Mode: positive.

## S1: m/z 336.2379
strong (>30%): 97.0648 [C6H9O+] 115.0756 [C6H11O2+] 115.9192 123.0805 [C8H11O+] 124.9289 312.9144
Identity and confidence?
Tentative composition C16H34NO6+. The spectrum may be mixed. RT = 28.0 min Collision energy 30.

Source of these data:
Acquired on: Thermo Orbitrap ID-X Tribrid
Method: positive mode lipidomics, C18
Run type: pooled QC
Run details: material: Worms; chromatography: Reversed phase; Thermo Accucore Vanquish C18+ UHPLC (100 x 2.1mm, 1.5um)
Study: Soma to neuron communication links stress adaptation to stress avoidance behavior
